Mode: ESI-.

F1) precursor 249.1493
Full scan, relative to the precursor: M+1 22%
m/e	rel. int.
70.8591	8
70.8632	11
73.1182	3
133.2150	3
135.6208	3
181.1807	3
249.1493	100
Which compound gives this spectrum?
Best ion formula, uncertain: C15H21O3-. This scan alone may not settle the call. Observed at 98 s. Energy setting: 21.5.

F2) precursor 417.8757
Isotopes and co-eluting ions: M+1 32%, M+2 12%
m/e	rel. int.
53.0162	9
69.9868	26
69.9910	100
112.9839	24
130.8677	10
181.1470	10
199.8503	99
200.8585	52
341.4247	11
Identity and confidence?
Likely inorganic or metal-containing ion. This scan alone may not settle the call. Observed at 99 s. Energy setting: 21.5.

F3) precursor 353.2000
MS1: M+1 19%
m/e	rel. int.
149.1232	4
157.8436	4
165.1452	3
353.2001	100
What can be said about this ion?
Best ion formula, uncertain: C16H33O6S-. This ion alone may not settle the call. Observed at 99 s. Energy setting: 21.5.

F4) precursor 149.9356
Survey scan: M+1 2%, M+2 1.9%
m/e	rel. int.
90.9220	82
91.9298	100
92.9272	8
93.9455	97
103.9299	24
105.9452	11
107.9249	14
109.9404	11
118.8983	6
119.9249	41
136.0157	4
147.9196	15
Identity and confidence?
Likely inorganic or metal-containing ion. Observed at 100 s. Energy setting: 21.5.

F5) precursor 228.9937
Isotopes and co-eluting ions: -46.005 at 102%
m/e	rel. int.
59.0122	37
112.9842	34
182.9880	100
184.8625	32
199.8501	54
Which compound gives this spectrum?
Best ion formula, uncertain: C4H3F6O4-. This ion alone may not settle the call. Observed at 100 s. Energy setting: 21.5.

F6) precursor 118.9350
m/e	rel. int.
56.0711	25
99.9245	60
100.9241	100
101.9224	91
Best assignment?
Likely inorganic or metal-containing ion. This scan alone may not settle the call. The spectrum may be mixed. Observed at 100 s. Energy setting: 21.5.

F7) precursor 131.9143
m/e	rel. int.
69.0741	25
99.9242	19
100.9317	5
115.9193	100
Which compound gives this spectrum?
Likely inorganic or metal-containing ion. This scan alone may not settle the call. Observed at 100 s. Energy setting: 21.5.

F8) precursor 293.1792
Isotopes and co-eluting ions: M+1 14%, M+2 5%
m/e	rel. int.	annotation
96.9593	1	HO4S-
221.1541	1	C14H21O2-
236.1049	1
293.1791	100	precursor
Which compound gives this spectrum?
C14H29O4S-; most likely C14H30O4S as [M-H]-. No structure assigned. Likely class: Organic sulfuric acids and derivatives. Observed at 101 s. Energy setting: 21.5.
Chance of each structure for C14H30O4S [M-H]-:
- Myristyl sulfate, CCCCCCCCCCCCCCOS(=O)(=O)O (0.28)
- sodium-tetradecyl-sulfate, CCCCC(CC)CCC(CC(C)C)OS(=O)(=O)O (0.16)
- something else (0.56)

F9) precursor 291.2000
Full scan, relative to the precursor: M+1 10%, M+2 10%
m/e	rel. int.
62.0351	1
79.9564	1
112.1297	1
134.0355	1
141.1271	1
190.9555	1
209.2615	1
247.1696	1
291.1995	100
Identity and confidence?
Best ion formula, uncertain: C15H31O3S-. This scan alone may not settle the call. Observed at 101 s. Energy setting: 21.5.

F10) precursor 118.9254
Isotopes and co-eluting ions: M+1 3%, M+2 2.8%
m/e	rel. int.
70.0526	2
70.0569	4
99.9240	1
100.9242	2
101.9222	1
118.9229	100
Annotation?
Likely inorganic or metal-containing ion. This scan alone may not settle the call. Observed at 101 s. Energy setting: 21.5.

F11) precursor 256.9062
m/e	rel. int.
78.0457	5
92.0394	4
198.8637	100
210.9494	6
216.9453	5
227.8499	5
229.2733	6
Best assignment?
Likely inorganic or metal-containing ion. Observed at 102 s. Energy setting: 21.5.

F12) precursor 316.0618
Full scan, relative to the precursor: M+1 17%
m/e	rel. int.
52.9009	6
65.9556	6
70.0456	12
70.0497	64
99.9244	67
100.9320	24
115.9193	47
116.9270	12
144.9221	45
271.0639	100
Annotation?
Likely inorganic or metal-containing ion. Observed at 102 s. Energy setting: 21.5.

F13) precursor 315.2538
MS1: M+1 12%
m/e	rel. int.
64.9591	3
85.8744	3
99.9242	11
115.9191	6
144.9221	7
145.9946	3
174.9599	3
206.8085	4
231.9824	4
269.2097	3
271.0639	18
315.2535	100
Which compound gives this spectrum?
Best ion formula, uncertain: C18H35O4-. This scan alone may not settle the call. Observed at 102 s. Energy setting: 21.5.

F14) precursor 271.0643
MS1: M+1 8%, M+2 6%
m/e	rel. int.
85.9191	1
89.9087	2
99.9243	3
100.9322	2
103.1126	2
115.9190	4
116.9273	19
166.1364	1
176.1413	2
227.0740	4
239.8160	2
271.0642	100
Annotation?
Likely inorganic or metal-containing ion. Observed at 102 s. Energy setting: 21.5.

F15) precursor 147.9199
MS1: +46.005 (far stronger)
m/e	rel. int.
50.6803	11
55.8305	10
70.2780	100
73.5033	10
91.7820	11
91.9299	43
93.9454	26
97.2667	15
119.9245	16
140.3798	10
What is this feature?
Likely inorganic or metal-containing ion. This scan alone may not settle the call. Observed at 103 s. Energy setting: 21.5.

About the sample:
Organism or sample type: Solanum lycopersicum
Mass spectrometer: Thermo Q Exactive Plus Orbitrap
Preparation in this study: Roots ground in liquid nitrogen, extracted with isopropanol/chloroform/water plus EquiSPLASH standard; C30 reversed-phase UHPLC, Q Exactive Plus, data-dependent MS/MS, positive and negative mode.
Sample: material: roots; treatment: control (no waterlogging); strain: Moneymaker; extract: isopropanol/chloroform/methanol lipid extraction; method: C30 reversed phase, negative mode
Data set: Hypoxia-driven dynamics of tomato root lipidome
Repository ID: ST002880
